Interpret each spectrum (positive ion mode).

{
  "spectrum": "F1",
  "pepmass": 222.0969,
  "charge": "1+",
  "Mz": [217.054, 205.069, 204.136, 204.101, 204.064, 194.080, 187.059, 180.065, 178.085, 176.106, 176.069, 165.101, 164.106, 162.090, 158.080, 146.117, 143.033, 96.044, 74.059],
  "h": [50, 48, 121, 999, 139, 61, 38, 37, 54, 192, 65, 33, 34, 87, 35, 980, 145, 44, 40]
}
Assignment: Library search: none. Formula: undetermined. Small ions: 146.117 C7H16NO2+. RT = 57 s

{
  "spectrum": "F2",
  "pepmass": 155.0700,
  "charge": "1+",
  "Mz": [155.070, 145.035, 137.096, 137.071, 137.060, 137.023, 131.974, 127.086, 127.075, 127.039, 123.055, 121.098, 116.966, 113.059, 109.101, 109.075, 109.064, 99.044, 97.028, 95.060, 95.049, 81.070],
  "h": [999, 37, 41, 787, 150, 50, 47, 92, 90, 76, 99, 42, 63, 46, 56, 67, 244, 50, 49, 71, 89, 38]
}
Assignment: Likely formula C8H10O3 ([M+H]+, ion C8H11O3+). RT = 50 s

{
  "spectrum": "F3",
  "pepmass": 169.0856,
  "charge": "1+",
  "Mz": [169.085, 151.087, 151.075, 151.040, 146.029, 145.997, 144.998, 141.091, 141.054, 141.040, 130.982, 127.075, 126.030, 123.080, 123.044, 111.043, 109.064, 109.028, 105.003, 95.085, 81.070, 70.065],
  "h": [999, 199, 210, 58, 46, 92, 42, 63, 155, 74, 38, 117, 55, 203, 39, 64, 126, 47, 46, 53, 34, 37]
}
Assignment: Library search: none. Formula: undetermined. Precursor loses H2O to 151.075, C2H4 to 141.054, CH2O2 to 123.080, C2H4O2 to 109.064. Small ions: 141.054 C7H9O3+, 127.075 C7H11O2+, 123.080 C8H11O+, 123.044 C7H7O2+, 111.043 C6H7O2+, 109.064 C7H9O+, 109.028 C6H5O2+, 95.085 C7H11+, 81.070 C6H9+. RT = 49 s

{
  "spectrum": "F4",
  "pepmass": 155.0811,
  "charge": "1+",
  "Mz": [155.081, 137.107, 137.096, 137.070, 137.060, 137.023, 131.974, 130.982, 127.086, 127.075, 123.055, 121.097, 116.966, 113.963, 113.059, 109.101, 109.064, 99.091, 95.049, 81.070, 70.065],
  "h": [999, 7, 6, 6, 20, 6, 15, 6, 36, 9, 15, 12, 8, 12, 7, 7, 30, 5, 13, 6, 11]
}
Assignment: Best ion formula, uncertain: C7H11N2O2+. RT = 55 s

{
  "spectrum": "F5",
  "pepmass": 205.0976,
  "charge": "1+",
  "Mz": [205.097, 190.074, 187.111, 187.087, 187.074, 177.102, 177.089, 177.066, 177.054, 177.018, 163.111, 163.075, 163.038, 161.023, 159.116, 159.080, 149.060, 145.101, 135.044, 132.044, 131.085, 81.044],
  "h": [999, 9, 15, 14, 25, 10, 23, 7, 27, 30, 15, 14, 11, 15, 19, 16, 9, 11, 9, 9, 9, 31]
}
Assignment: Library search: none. Formula: undetermined. Precursor loses H2O to 187.087, CO to 177.102, C2H4 to 177.066. Small ions: 131.085 C10H11+, 81.044 C4H5N2+. RT = 69 s

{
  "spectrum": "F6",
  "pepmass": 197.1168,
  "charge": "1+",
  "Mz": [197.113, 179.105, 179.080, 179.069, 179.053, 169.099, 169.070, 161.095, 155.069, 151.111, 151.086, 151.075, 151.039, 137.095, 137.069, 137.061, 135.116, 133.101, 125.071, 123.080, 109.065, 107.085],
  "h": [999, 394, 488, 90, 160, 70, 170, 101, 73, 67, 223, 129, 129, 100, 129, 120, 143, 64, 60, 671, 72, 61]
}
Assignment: Likely formula C11H16O3 ([M+H]+, ion C11H17O3+). RT = 50 s.
Peaks:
107.085: C8H11+ (C3H6O3 lost)
109.065: C7H9O+ (C4H8O2 lost)
123.080: C8H11O+ (C3H6O2 lost)
133.101: C10H13+ (CH2O2 + H2O lost)
135.116: C10H15+ (CH2O3 lost)
137.095: C9H13O+ (C2H4O2 lost)
151.075: C9H11O2+ (C2H6O lost)
151.111: C10H15O+ (CH2O2 lost)
155.069: C8H11O3+ (C3H6 lost)
161.095: C11H13O+ (2 H2O lost)
179.105: C11H15O2+ (H2O lost)
Ranked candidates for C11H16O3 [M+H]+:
22% Loliolide, CC1(C)CC(O)CC2(C)OC(=O)C=C12
78% none of these

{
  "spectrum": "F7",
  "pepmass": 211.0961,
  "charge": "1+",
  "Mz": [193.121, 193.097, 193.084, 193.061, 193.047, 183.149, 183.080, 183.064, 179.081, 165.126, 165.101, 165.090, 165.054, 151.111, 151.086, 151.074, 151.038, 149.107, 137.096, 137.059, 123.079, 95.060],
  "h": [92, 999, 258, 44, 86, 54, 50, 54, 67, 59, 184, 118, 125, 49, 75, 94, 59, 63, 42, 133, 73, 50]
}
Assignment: Likely formula C11H14O4 ([M+H]+, ion C11H15O4+). RT = 52 s

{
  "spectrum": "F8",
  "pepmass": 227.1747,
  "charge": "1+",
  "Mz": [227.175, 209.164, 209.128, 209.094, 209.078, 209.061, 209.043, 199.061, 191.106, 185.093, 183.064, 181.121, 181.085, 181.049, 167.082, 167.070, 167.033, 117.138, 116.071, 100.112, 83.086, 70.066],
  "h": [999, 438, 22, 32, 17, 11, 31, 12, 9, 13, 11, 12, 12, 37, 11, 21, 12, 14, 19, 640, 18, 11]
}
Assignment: [M+H]+ of C12H22N2O2; best candidate, uncertain: 1,8-diazacyclotetradecane-2,7-dione, O=C1CCCCC(=O)NCCCCCCN1. RT = 71 s.
Peaks:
100.112: C6H14N+ (C6H9NO2 lost)
209.164: C12H21N2O+ (H2O lost)
227.175: C12H23N2O2+ (precursor)
Ranked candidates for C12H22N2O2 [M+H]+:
62% 1,8-diazacyclotetradecane-2,7-dione, O=C1CCCCC(=O)NCCCCCCN1
38% none of these

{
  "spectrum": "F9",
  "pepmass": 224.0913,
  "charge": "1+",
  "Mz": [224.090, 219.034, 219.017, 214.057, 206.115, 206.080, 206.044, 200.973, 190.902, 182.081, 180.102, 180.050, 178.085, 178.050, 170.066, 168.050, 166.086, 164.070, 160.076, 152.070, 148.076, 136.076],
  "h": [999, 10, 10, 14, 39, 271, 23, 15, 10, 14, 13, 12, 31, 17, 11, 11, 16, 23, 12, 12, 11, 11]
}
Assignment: Likely formula C11H13NO4 ([M+H]+, ion C11H14NO4+). RT = 51 s.
Peaks:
136.076: C8H10NO+ (C3H4O3 lost)
148.076: C9H10NO+ (C2H4O3 lost)
152.070: C8H10NO2+ (C3H4O2 lost)
164.070: C9H10NO2+ (C2H4O2 lost)
166.086: C9H12NO2+ (C2H2O2 lost)
178.050: C9H8NO3+ (C2H6O lost)
178.085: C10H12NO2+ (CH2O2 lost)
182.081: C9H12NO3+ (C2H2O lost)
206.080: C11H12NO3+ (H2O lost)
224.090: C11H14NO4+ (precursor)

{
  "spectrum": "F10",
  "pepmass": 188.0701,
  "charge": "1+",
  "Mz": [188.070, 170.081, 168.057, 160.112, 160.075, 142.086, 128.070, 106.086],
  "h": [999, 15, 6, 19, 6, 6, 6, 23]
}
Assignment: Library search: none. Formula: undetermined. Precursor loses CO to 160.075. RT = 85 s

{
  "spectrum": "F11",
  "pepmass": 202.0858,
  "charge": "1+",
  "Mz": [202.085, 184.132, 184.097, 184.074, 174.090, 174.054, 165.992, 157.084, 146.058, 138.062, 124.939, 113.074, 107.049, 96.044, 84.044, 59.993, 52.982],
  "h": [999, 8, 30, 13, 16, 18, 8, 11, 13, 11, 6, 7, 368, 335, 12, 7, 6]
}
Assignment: Best ion formula, uncertain: C12H12NO2+. RT = 82 s.
Peaks:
96.044: C5H6NO+ (C7H6O lost)
107.049: C7H7O+ (C5H5NO lost)
174.054: C10H8NO2+ (C2H4 lost)
174.090: C11H12NO+ (CO lost)
202.085: C12H12NO2+ (precursor)
Ranked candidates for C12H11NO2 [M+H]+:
10% 1-[(4-hydroxyphenyl)methyl]pyrrole-2-carbaldehyde, O=Cc1cccn1Cc1ccc(O)cc1
10% 4-(pyridin-3-yloxymethyl)phenol, Oc1ccc(COc2cccnc2)cc1
3% 1-[(4-hydroxyphenyl)methyl]pyridin-4-one, O=c1ccn(Cc2ccc(O)cc2)cc1
77% none of these

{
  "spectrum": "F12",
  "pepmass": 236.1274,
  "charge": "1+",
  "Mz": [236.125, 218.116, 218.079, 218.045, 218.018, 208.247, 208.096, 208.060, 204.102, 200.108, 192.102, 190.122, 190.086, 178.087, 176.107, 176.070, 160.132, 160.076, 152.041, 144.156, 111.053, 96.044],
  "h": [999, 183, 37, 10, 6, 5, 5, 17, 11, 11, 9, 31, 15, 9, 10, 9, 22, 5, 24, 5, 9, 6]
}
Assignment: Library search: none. Tentative formulas, best first: C13H18NO3+ 0.92. The first would be C13H17NO3 as [M+H]+. Under C13H18NO3+: peaks explained: 218.116 C13H16NO2+, 204.102 C12H14NO2+, 190.122 C12H16NO+, 190.086 C11H12NO2+, 176.107 C11H14NO+, 176.070 C10H10NO2+. Precursor loses H2O to 218.116, CH2O2 to 190.122. RT = 84 s

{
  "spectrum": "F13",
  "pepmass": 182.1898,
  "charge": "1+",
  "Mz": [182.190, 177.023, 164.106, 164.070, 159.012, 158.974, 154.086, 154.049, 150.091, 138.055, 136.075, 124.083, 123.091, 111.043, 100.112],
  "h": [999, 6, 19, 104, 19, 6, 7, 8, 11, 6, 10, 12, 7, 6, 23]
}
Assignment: Best ion formula, uncertain: C12H24N+. RT = 54 s

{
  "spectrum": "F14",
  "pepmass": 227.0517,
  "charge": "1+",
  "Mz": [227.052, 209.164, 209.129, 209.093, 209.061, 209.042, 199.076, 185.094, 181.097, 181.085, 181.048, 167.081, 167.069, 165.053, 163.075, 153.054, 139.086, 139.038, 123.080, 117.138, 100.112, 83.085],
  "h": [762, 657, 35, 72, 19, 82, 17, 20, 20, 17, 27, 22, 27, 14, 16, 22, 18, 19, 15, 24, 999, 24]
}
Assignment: Best ion formula, uncertain: C8H12NaO6+. This spectrum alone may not be enough to confirm it. RT = 60 s

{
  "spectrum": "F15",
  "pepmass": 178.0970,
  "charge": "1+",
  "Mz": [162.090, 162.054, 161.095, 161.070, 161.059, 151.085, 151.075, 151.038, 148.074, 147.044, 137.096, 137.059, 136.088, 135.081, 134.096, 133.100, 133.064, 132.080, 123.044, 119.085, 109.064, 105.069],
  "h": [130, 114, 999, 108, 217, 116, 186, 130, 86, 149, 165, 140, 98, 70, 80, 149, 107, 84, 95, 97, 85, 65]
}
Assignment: The ion is C9H12N3O+. A better scan would help confirm this. RT = 55 s

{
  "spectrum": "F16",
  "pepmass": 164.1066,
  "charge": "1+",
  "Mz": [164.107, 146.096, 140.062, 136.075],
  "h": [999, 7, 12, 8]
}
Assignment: The ion is C10H14NO+. RT = 60 s.
Peaks:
136.075: C8H10NO+ (C2H4 lost)
146.096: C10H12N+ (H2O lost)
164.107: C10H14NO+ (precursor)

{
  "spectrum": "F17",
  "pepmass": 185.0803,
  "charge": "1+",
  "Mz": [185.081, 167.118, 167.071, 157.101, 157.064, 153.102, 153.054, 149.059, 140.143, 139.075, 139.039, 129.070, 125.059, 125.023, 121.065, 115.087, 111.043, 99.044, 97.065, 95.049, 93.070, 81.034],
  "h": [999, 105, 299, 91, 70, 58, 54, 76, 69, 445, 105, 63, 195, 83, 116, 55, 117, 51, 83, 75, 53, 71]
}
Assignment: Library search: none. Formula: undetermined. Precursor loses H2O to 167.071, CH2O2 to 139.075, C2H4O2 to 125.059, CH2O2 + H2O to 121.065. Small ions: 153.054 C8H9O3+, 139.075 C8H11O2+, 125.059 C7H9O2+, 125.023 C6H5O3+, 121.065 C8H9O+, 111.043 C6H7O2+, 97.065 C6H9O+, 95.049 C6H7O+, 93.070 C7H9+. RT = 83 s

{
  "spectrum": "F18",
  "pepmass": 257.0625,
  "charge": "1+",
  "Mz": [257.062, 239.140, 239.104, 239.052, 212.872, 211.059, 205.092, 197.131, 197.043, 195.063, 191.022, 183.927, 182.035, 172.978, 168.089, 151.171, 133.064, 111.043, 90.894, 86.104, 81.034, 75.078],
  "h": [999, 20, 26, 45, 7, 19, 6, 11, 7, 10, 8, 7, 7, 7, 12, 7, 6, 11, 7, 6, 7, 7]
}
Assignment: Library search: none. Formula: undetermined. Precursor loses H2O to 239.052. Small ions: 111.043 C6H7O2+. RT = 66 s

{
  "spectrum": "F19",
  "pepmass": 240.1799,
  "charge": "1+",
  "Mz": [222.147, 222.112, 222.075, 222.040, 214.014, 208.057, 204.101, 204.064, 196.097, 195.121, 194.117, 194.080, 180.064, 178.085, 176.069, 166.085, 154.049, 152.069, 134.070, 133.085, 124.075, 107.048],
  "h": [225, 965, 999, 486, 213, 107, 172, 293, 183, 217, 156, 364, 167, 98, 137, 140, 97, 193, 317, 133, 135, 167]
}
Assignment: The ion is C10H26NO5+. A better scan would help confirm this. RT = 65 s

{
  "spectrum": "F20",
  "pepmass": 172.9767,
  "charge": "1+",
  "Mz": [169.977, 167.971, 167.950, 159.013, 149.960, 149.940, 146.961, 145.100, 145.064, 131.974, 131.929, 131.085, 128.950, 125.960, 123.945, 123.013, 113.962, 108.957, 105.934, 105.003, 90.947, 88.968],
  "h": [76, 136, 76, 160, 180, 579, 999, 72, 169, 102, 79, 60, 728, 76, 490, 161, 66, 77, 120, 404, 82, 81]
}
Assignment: Reads as inorganic or metal-containing ion. RT = 47 s

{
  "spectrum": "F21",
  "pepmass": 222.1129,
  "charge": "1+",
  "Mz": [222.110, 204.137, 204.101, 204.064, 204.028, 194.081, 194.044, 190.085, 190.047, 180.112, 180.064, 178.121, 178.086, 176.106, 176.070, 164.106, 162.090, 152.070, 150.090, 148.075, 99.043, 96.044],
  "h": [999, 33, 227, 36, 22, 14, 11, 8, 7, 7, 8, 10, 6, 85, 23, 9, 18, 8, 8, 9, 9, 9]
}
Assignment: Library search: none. Formula: undetermined. Precursor loses CH2O2 to 176.106. Small ions: 162.090 C10H12NO+. RT = 71 s

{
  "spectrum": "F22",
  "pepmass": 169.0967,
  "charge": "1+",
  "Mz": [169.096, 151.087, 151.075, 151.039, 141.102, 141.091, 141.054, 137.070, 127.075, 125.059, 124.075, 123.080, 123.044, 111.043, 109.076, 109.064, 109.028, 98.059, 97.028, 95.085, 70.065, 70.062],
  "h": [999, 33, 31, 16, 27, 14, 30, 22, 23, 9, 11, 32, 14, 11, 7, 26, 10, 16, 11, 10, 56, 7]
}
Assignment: Likely formula C8H12N2O2 ([M+H]+, ion C8H13N2O2+). RT = 64 s.
Peaks:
70.065: C4H8N+ (C4H5NO2 lost)
95.085: C7H11+ (CH2N2O2 lost)
97.028: C5H5O2+ (C3H8N2 lost)
98.059: C5H8NO+ (C3H5NO lost)
109.028: C6H5O2+ (C2H8N2 lost)
109.064: C7H9O+ (CH4N2O lost)
109.076: C6H9N2+ (C2H4O2 lost)
111.043: C6H7O2+ (C2H6N2 lost)
123.044: C7H7O2+ (CH6N2 lost)
124.075: C7H10NO+ (CH3NO lost)
125.059: C7H9O2+ (CH4N2 lost)
127.075: C7H11O2+ (CH2N2 lost)
137.070: C7H9N2O+ (CH4O lost)
141.102: C7H13N2O+ (CO lost)
151.087: C8H11N2O+ (H2O lost)
169.096: C8H13N2O2+ (precursor)
Ranked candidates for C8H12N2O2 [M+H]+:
49% Cyclo(-Ala-Pro), CC1N=C(O)C2CCCN2C1=O
3% COC1=NCC(=O)N2CCCC12
48% none of these

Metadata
Source given for the study: environmental samples
Instrument: LTQ Orbitrap Elite
Material: sea spray aerosol on filter
Study: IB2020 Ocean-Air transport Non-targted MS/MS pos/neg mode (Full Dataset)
